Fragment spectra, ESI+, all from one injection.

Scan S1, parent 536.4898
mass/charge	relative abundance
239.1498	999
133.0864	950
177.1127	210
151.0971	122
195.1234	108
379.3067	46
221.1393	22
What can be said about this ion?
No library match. No formula scored well. By mass alone: 151.0971 C6H15O4+, 133.0864 C6H13O3+. Commonly read as 133.0864 (polyethylene glycol unit), though other structures fit. RT = 13.9 min

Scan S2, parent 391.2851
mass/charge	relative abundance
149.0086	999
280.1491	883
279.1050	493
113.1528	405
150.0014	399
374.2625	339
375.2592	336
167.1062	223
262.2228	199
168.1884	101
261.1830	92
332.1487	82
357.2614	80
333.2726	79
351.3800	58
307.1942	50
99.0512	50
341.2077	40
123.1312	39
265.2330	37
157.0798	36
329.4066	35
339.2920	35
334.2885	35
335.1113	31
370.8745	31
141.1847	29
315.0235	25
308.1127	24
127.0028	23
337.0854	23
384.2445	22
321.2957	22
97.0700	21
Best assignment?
Ion formula C24H39O4+; adduct and structure open. This scan alone may not settle the call. Much of the strong signal is not assigned to this ion. RT = 12.8 min

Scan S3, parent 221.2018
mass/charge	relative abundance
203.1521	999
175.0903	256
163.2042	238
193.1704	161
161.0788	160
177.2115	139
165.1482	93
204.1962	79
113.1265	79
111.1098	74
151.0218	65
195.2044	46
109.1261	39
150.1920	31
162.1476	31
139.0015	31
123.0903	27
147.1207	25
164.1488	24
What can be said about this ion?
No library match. No formula scored well. Precursor loses C2H4 to 193.1704, CO2 to 177.2115. RT = 13.2 min

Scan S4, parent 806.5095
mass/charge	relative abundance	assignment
806.5104	999	C48H69N3NaO6+ precursor
370.1752	222
588.3435	159
152.0073	54	C3H3N3NaO3+
219.1752	43	C15H23O+
241.1572	42	C15H22NaO+
What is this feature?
[M+Na]+ of C48H69N3O6; a weak lead is CC(C)Cc1cc(Cn2c(=O)n(Cc3cc(CC(C)C)c(O)c(C(C)(C)C)c3)c(=O)n(Cc3cc(CC(C)C)c(O)c(C(C)(C)C)c3)c2=O)cc(C(C)(C)C)c1O or something close to it. Likely class: Benzene and substituted derivatives. (p = 0.51). RT = 14.1 min.
Ranked candidates for C48H69N3O6 [M+Na]+: Irganox 3114, CC(C)(C)c1cc(Cn2c(=O)n(Cc3cc(C(C)(C)C)c(O)c(C(C)(C)C)c3)c(=O)n(Cc3cc(C(C)(C)C)c(O)c(C(C)(C)C)c3)c2=O)cc(C(C)(C)C)c1O: 0.30; CC(C)Cc1cc(Cn2c(=O)n(Cc3cc(CC(C)C)c(O)c(C(C)(C)C)c3)c(=O)n(Cc3cc(CC(C)C)c(O)c(C(C)(C)C)c3)c2=O)cc(C(C)(C)C)c1O: 0.03; something else: 0.67

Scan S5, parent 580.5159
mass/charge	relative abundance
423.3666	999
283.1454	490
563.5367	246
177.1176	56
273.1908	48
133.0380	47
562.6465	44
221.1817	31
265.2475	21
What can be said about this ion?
Ion formula probably C32H70NO7+. This scan alone may not settle the call. RT = 13.2 min

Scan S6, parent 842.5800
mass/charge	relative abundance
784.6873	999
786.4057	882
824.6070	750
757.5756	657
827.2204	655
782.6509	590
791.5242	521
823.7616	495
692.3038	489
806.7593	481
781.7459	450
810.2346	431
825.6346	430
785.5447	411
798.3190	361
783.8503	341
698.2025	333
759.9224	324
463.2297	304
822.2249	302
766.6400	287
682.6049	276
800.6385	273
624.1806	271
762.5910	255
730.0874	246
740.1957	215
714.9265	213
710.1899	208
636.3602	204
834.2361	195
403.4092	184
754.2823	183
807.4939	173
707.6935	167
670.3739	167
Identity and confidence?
Ion formula probably C50H76N5O6+. Another ion of the same compound would help confirm this. RT = 14.0 min

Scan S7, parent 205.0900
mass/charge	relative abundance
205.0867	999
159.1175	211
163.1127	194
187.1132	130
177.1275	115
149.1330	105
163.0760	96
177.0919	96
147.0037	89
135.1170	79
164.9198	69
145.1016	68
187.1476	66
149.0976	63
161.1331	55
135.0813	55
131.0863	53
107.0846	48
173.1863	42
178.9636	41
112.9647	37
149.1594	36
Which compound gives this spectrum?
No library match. No formula scored well. RT = 12.9 min

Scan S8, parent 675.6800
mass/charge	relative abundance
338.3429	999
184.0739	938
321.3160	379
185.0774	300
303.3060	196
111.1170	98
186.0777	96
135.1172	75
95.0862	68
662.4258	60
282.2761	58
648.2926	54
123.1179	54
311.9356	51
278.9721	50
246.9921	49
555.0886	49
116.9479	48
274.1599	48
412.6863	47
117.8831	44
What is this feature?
Possibly a dimer of the ion at 338.3429. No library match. No formula scored well. By mass alone: 135.1172 C10H15+, 111.1170 C8H15+, 95.0862 C7H11+. RT = 13.7 min

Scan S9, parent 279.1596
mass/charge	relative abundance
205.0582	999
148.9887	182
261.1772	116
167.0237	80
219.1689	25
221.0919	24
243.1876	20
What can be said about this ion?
Ion formula C16H23O4+; adduct and structure open. This scan alone may not settle the call. Much of the strong signal is not assigned to this ion. RT = 12.7 min

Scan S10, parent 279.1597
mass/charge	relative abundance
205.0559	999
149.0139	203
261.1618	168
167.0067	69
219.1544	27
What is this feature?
Ion formula C16H23O4+; adduct and structure open. This scan alone may not settle the call. Much of the strong signal is not assigned to this ion. RT = 13.3 min

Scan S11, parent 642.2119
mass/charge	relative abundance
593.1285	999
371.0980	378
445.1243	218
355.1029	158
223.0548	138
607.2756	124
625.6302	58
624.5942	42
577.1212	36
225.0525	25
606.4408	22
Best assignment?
Likely siloxane background ion. This scan alone may not settle the call. (p = 0.93). RT = 12.9 min

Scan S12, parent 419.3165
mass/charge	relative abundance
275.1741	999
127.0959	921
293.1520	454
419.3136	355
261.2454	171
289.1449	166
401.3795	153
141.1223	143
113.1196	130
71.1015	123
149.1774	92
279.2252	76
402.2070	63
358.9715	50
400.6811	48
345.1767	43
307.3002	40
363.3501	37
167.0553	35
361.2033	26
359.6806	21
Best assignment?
Ion formula probably C26H43O4+. This scan alone may not settle the call. Much of the strong signal is not assigned to this ion. RT = 13.1 min

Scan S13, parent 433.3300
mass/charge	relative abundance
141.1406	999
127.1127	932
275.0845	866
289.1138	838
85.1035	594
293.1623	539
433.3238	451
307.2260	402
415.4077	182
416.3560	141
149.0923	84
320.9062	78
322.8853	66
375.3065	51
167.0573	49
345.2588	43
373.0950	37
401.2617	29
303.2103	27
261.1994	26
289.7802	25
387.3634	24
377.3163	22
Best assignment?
Ion formula probably C27H45O4+. This scan alone may not settle the call. Much of the strong signal is not assigned to this ion. RT = 13.9 min

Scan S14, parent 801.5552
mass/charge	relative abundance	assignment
219.1590	999	C11H23O4+
784.5685	419
783.5860	156
728.4830	90
203.1475	53
560.2179	40
219.8118	25
Annotation?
Tentatively Irganox 3114, CC(C)(C)c1cc(Cn2c(=O)n(Cc3cc(C(C)(C)C)c(O)c(C(C)(C)C)c3)c(=O)n(Cc3cc(C(C)(C)C)c(O)c(C(C)(C)C)c3)c2=O)cc(C(C)(C)C)c1O (C48H69N3O6, [M+NH4]+). Likely class: Benzene and substituted derivatives. This scan alone may not settle the call. (p = 0.60). RT = 14.0 min.
Ranked candidates for C48H69N3O6 [M+NH4]+: Irganox 3114, CC(C)(C)c1cc(Cn2c(=O)n(Cc3cc(C(C)(C)C)c(O)c(C(C)(C)C)c3)c(=O)n(Cc3cc(C(C)(C)C)c(O)c(C(C)(C)C)c3)c2=O)cc(C(C)(C)C)c1O: 0.60; something else: 0.40

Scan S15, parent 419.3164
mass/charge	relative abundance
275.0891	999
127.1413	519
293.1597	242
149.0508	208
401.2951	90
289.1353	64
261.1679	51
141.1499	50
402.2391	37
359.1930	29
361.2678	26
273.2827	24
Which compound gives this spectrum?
Ion formula probably C26H43O4+. This scan alone may not settle the call. Much of the strong signal is not assigned to this ion. RT = 13.8 min

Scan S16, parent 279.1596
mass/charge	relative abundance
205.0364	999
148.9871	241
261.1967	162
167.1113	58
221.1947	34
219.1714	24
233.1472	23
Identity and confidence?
Ion formula C16H23O4+; adduct and structure open. This scan alone may not settle the call. Much of the strong signal is not assigned to this ion. RT = 13.7 min

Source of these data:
Sample origin: Homo sapiens
Instrument: LTQ Velos ETD
Material: cerebrospinal fluid
Method: LC-MS/MS lipidomics, positive mode
Clinical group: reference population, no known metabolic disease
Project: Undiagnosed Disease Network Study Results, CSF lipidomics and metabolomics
